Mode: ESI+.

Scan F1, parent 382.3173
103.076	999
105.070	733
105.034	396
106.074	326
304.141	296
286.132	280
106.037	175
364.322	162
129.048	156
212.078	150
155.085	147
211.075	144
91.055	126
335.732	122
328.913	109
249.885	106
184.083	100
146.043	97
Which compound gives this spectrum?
Small ions: 155.085 C12H11+, 105.070 C8H9+, 103.076 C5H11O2+, 91.055 C7H7+. Formula: undetermined. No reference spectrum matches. Retention 6.3 min.

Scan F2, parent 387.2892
369.279	999	C25H37O2+ (loss of H2O)
337.253	219	C24H33O+ (loss of CH6O2)
227.143	205	C16H19O+
319.241	180	C24H31+ (loss of CH8O3)
199.148	156	C15H19+
209.132	152	C16H17+
95.086	141	C7H11+
213.164	132	C16H21+
175.034	109
119.086	107	C9H11+
145.102	106	C11H13+
105.071	99	C8H9+
227.180	98	C17H23+
133.101	98	C10H13+
159.117	93	C12H15+
81.071	81	C6H9+
307.300	79
211.148	77	C16H19+
Annotation?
[M+H-2H2O]+ of C25H42O5, probably Cholic Acid, Methyl Ester, COC(=O)CCC(C)C1CCC2C3C(O)CC4CC(O)CCC4(C)C3CC(O)C12C. Confidence 0.71. Retention 6.4 min.
Ranked candidates for C25H42O5 [M+H-2H2O]+: Cholic Acid, Methyl Ester, COC(=O)CCC(C)C1CCC2C3C(O)CC4CC(O)CCC4(C)C3CC(O)C12C: 71%; other: 29%

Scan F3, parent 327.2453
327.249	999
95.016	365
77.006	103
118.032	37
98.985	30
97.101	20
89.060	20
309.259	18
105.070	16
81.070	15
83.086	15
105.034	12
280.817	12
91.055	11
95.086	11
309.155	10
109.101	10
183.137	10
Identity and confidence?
Small ions: 97.101 C7H13+, 89.060 C4H9O2+. Formula: undetermined. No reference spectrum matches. Retention 6.7 min.

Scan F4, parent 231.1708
86.097	999	C5H12N+
231.171	149	C11H23N2O3+ precursor
190.055	101
132.102	78	C6H14NO2+ (loss of C5H9NO)
185.165	59	C10H21N2O+ (loss of CH2O2)
103.055	32
86.061	31
118.086	25
146.065	16
199.108	14
183.113	12
168.102	11
104.071	11
100.076	11
What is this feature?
[M+H]+ of C11H22N2O3; a weak lead is H-Ile-Val-OH, CCC(C)C(N)C(=O)NC(C(=O)O)C(C)C or something close to it. Class: Carboxylic acids and derivatives. Confidence 0.55. Retention 6.8 min.
Ranked candidates for C11H22N2O3 [M+H]+: H-Ile-Val-OH, CCC(C)C(N)C(=O)NC(C(=O)O)C(C)C: 25%; Leucylvaline, CC(C)CC(N)C(=O)NC(C(=O)O)C(C)C: 6%; other: 69%

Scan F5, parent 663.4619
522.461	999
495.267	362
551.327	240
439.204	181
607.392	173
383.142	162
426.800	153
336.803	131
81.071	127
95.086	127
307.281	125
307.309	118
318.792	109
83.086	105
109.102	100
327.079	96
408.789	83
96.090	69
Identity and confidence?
Small ions: 109.102 C8H13+, 83.086 C6H11+, 81.071 C6H9+. Formula: undetermined. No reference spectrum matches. Retention 7.0 min.

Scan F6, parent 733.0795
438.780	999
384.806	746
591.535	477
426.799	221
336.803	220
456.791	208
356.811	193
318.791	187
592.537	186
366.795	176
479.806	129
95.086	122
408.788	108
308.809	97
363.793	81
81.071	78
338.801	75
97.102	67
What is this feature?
Small ions: 97.102 C7H13+, 95.086 C7H11+. Formula: undetermined. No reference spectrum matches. Retention 7.7 min.

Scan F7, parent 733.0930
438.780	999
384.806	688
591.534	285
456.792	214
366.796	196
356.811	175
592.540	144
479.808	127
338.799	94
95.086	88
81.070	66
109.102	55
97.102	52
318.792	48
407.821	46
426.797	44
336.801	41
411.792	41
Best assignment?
Small ions: 109.102 C8H13+, 97.102 C7H13+, 95.086 C7H11+, 81.070 C6H9+. Formula: undetermined. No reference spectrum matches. Retention 7.7 min.

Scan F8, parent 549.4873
549.487	999	C35H65O4+ precursor
95.086	407	C7H11+
81.071	368	C6H9+
83.086	265	C6H11+
97.102	233	C7H13+
109.102	154	C8H13+
121.102	152	C9H13+
85.102	151	C6H13+
135.117	120	C10H15+
123.117	105	C9H15+
237.222	97	C16H29O+
93.071	92	C7H9+
137.133	74	C10H17+
239.237	62	C16H31O+
107.086	56	C8H11+
79.055	45	C6H7+
521.069	44
487.878	37
What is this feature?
Likely formula C35H66O5 ([M+H-H2O]+, ion C35H65O4+). Class: Glycerolipids. A better scan would help confirm this. Confidence 0.86. Retention 8.2 min.

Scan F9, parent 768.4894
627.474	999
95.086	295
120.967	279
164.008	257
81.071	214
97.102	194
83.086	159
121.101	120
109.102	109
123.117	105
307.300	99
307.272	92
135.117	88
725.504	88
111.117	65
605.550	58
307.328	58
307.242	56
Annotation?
Small ions: 135.117 C10H15+, 123.117 C9H15+, 121.101 C9H13+, 111.117 C8H15+, 109.102 C8H13+, 97.102 C7H13+, 95.086 C7H11+, 83.086 C6H11+, 81.071 C6H9+. Formula: undetermined. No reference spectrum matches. Retention 8.2 min.

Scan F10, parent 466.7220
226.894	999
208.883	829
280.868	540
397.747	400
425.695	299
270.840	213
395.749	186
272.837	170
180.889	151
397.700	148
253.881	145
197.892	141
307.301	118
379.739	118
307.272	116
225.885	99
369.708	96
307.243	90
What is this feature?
Likely inorganic or metal-containing ion. Confidence 0.80. Retention 9.0 min.

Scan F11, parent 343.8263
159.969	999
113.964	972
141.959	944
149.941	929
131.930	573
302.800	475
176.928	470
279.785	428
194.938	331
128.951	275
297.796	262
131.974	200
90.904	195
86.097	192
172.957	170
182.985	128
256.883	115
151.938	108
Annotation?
Likely inorganic or metal-containing ion. Confidence 0.80. Retention 9.1 min.

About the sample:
Organism: Alteromonas
Instrument: Q Exactive
Preparation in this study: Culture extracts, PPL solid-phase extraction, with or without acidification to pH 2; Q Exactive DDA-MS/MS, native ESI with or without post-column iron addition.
Extract: PPL SPE, acidified to pH 2
Method: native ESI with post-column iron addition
Medium: iron-free medium
Genotype: wild type
Project: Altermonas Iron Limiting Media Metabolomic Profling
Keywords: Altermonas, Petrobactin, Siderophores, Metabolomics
